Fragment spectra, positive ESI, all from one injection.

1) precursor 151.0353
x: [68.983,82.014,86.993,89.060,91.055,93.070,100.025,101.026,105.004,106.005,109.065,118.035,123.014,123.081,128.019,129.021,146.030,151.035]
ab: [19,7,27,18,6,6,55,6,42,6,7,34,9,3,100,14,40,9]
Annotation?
Probably not a sample metabolite as such: magnesium adduct ion, MgC5H7N2O2+. Eluted at 358 s.

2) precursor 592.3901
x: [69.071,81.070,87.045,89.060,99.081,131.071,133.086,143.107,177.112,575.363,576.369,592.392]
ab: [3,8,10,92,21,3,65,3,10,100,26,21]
ann: [null,"C6H9+","C4H7O2+","C4H9O2+","C6H11O+",null,"C6H13O3+",null,"C8H17O4+",null,null,"C26H58NO13+ (precursor)"]
What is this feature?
Ion C26H58NO13+, likely [M+NH4]+ of C26H54O13; structure open. Likely class: Organooxygen compounds. Eluted at 361 s.
Candidates for C26H54O13 [M+NH4]+, with the chance of each: 0.14 CCC(CO)(COCCOCCOCCOCCOCCO)COCCOCCOCCOCCOCCO (in silico); 0.04 OCCOCCOCCOCCOCCOCCCCOCCOCCOCCOCCOCCOCCO; 0.82 something else

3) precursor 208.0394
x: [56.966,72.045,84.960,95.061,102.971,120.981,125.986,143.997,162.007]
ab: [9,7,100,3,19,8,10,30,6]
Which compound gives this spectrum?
Likely inorganic or metal-containing ion. Eluted at 363 s.

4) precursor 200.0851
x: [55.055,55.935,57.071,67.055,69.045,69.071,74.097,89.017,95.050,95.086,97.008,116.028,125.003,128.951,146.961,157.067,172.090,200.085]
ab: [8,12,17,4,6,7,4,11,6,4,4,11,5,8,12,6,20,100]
ann: ["C4H7+ (loss of C4H7N3OS)",null,"C4H9+ (loss of C4H5N3OS)","C5H7+ (loss of C3H7N3OS)","C3H5N2+ (loss of C5H9NOS)","C5H9+ (loss of C3H5N3OS)","C4H12N+ (loss of C4H2N2OS)","C2H5N2S+ (loss of C6H9NO)","C6H7O+ (loss of C2H7N3S)","C7H11+ (loss of CH3N3OS)",null,"C3H6N3S+ (loss of C5H8O)",null,null,null,null,"C7H14N3S+ (loss of CO)","C8H14N3OS+ (precursor)"]
Which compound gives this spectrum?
Ion C8H14N3OS+, likely [M+H]+ of C8H13N3OS; structure open. Eluted at 361 s.
Candidates for C8H13N3OS [M+H]+, with the chance of each: 0.21 Metribuzin-desamino, CSc1nnc(C(C)(C)C)c(=O)[nH]1; 0.03 CN(C=O)c1nnc(C(C)(C)C)s1 (in silico); 0.76 something else

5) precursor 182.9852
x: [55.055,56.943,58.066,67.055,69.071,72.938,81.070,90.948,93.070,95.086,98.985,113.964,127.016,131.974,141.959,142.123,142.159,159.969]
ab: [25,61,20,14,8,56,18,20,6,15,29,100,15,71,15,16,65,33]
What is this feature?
Formula: undetermined. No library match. Eluted at 364 s.

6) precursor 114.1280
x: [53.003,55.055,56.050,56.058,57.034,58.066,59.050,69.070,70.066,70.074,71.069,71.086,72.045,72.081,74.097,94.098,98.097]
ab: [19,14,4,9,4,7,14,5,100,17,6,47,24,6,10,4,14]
ann: [null,"C4H7+ (loss of C3H9N)",null,null,null,"C3H8N+ (loss of C4H8)",null,"C5H9+ (loss of C2H7N)","C4H8N+ (loss of C3H8)",null,null,"C5H11+ (loss of C2H5N)",null,"C4H10N+ (loss of C3H6)","C4H12N+ (loss of C3H4)",null,"C6H12N+ (loss of CH4)"]
Annotation?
Tentative composition C7H16N+. Eluted at 367 s.

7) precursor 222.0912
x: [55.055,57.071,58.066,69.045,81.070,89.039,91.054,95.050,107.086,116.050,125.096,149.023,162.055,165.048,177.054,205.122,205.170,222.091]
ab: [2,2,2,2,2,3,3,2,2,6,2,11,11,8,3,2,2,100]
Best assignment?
By mass alone: 125.096 C8H13O+, 116.050 C8H6N+, 107.086 C8H11+, 95.050 C6H7O+, 91.054 C7H7+, 89.039 C7H5+, 81.070 C6H9+, 69.045 C3H5N2+. Commonly read as 91.054 (benzyl or tropylium), though other structures fit. Formula: undetermined. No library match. Eluted at 367 s.

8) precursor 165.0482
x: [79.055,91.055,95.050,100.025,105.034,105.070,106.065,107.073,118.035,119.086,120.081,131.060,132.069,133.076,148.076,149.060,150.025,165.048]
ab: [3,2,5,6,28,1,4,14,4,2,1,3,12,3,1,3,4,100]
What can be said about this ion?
Ion C8H9N2S+, likely [M+H]+ of C8H8N2S; structure open. Eluted at 357 s.

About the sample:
Source given for the study: Water
Material: river water passive sampler extract
Method: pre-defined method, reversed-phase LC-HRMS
